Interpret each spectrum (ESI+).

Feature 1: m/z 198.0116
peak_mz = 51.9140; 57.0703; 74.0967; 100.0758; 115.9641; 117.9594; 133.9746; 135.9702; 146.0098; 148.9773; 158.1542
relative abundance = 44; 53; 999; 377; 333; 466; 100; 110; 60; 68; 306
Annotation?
No annotation. Eluted at 2.9 min.

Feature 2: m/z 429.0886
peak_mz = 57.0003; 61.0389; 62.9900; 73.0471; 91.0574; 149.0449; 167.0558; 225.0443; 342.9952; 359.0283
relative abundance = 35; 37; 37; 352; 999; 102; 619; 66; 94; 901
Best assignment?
Likely siloxane background ion. Confidence 0.95. Eluted at 3.0 min.

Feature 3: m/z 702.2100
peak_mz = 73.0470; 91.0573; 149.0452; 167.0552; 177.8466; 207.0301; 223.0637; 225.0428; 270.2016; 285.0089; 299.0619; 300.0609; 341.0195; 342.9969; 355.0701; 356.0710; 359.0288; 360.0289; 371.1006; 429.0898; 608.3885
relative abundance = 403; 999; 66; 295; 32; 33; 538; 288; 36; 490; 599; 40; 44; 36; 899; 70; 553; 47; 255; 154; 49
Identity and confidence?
Likely siloxane background ion. Confidence 0.95. Eluted at 3.0 min.

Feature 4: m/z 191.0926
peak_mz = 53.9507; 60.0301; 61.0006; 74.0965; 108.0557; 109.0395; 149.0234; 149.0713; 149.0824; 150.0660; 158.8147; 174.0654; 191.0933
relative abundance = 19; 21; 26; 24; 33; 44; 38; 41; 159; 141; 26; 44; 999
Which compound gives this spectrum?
Ion formula probably C9H11N4O+. This spectrum alone may not be enough to confirm it. Confidence 0.84. Eluted at 3.0 min.
Fragment ions: 191.0933: C9H11N4O+ (precursor); 150.0660: C7H8N3O+ (loss of C2H3N); 149.0824: C7H9N4+ (loss of C2H2O); 149.0713: C8H9N2O+ (loss of CH2N2); 109.0395: C5H5N2O+ (loss of C4H6N2); 108.0557: C5H6N3+ (loss of C4H5NO)

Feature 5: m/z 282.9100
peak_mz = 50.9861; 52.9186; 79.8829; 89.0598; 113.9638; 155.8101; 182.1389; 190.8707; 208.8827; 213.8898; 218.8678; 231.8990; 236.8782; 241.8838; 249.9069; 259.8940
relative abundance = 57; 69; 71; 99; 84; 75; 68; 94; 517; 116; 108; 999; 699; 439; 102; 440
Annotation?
Likely inorganic or metal-containing ion. Confidence 0.80. Eluted at 3.0 min.

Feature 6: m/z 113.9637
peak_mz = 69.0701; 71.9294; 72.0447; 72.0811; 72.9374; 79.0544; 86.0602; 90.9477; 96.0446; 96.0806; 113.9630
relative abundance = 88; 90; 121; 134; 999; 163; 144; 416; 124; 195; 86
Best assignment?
Reads as iron adduct ion (FeC2H4NO+). Confidence 0.97. Eluted at 3.1 min.

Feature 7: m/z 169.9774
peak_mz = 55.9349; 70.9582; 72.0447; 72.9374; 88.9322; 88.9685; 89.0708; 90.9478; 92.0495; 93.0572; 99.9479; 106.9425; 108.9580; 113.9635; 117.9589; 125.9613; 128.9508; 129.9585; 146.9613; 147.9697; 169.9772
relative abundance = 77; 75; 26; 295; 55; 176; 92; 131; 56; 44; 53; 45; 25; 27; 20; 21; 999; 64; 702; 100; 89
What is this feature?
Likely inorganic or metal-containing ion. Confidence 0.80. Eluted at 3.1 min.

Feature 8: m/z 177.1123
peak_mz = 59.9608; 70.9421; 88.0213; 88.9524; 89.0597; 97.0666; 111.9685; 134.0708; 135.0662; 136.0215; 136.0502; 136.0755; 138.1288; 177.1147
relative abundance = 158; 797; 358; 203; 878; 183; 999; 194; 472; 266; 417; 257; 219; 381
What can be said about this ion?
Ion formula probably C8H17O4+. Eluted at 3.1 min.

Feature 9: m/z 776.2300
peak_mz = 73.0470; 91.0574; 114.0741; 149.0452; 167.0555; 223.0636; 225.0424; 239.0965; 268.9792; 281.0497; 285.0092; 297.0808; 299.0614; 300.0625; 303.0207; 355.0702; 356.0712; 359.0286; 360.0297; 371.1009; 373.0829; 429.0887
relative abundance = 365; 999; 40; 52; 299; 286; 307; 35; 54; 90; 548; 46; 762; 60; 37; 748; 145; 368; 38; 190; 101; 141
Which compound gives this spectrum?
Likely siloxane background ion. Confidence 0.95. Eluted at 3.2 min.

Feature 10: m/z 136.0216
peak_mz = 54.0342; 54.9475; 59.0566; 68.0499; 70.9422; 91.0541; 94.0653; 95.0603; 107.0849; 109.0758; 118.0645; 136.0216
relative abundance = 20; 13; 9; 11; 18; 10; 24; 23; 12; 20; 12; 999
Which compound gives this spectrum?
Ion formula probably C7H6NS+. This spectrum alone may not be enough to confirm it. Eluted at 3.2 min.

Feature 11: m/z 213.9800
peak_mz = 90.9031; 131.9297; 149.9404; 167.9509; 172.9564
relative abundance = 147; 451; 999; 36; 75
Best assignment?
Likely inorganic or metal-containing ion. Confidence 0.80. Eluted at 3.2 min.

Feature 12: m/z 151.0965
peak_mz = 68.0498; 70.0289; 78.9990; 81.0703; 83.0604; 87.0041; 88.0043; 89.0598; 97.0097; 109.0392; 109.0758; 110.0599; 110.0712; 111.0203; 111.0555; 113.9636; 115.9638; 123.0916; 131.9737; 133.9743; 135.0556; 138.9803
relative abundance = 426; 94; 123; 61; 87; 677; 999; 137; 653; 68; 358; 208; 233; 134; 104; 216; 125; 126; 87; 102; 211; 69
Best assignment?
Ion formula probably C6H15O4+. Some main peaks are unassigned, so the spectrum may be mixed. Eluted at 3.2 min.

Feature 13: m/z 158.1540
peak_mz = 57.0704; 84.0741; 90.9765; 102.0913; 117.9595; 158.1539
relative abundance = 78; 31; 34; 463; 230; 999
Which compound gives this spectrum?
Likely formula C9H19NO ([M+H]+, ion C9H20NO+). Confidence 0.90. Eluted at 3.3 min.
Possible structures for C9H19NO [M+H]+ (probability): 0.42 N,N-dibutylformamide, CCCCN(C=O)CCCC; 0.06 N-tert-butyl-2,2-dimethylpropanamide, CC(C)(C)NC(=O)C(C)(C)C; 0.52 not listed
Fragment ions: 158.1539: C9H20NO+ (precursor); 102.0913: C5H12NO+ (loss of C4H8); 57.0704: C4H9+ (loss of C5H11NO)

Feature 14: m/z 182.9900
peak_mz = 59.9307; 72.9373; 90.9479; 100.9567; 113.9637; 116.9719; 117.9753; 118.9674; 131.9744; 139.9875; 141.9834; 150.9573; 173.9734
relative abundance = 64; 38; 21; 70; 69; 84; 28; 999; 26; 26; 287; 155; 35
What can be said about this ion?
Likely inorganic or metal-containing ion. Confidence 0.80. Eluted at 3.4 min.

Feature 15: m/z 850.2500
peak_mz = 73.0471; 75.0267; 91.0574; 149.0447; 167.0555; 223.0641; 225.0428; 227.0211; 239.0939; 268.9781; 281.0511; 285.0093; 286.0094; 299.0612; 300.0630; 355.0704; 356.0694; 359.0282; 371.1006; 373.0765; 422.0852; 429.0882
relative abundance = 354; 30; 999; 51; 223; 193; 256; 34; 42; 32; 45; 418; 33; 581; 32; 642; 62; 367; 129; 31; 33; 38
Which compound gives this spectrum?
Likely siloxane background ion. Confidence 0.95. Eluted at 3.4 min.

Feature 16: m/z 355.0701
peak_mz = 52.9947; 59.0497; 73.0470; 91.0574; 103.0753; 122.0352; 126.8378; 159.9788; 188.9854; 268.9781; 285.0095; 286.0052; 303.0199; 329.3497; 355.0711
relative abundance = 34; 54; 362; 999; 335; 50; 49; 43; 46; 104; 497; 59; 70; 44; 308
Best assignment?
Likely siloxane background ion. Confidence 0.95. Eluted at 3.4 min.

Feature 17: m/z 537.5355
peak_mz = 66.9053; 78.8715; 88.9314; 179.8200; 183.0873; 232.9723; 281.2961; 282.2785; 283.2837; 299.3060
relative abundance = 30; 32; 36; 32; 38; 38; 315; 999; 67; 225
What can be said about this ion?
Ion formula probably C34H69N2O2+. This spectrum alone may not be enough to confirm it. Eluted at 3.5 min.

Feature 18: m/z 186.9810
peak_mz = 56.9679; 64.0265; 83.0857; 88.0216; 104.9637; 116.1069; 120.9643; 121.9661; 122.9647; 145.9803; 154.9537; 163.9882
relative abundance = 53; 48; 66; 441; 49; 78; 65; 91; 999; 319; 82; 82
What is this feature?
Losses from the precursor: CH2O2 + H2O to 122.9647. Eluted at 3.6 min.

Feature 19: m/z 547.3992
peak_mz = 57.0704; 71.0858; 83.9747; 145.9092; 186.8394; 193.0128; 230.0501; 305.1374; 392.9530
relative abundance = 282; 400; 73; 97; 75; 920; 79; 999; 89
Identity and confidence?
Not annotated. Eluted at 3.7 min.

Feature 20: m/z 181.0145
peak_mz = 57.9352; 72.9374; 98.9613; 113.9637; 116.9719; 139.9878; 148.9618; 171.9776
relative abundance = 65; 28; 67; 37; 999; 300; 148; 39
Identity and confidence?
Likely inorganic or metal-containing ion. Confidence 0.80. Eluted at 3.7 min.

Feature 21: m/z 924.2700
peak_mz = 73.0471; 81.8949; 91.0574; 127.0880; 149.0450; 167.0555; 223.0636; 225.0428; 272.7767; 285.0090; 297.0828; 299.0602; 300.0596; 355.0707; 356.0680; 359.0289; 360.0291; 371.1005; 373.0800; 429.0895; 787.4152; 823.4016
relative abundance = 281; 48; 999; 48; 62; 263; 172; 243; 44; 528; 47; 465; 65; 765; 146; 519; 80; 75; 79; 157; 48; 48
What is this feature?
Likely siloxane background ion. Confidence 0.95. Eluted at 3.8 min.

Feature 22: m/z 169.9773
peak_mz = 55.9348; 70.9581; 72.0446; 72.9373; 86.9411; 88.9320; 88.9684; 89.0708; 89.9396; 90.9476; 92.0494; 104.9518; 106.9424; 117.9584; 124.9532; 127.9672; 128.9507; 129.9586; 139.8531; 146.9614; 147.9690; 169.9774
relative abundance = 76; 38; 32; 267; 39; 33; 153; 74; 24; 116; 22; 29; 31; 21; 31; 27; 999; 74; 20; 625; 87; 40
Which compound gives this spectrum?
Likely inorganic or metal-containing ion. Confidence 0.80. Eluted at 4.1 min.

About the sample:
Acquired on: Q Exactive
Method: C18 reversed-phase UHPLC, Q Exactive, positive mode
Run type: blank
Study: Lab Serum Samples - No Phree Kit 020520
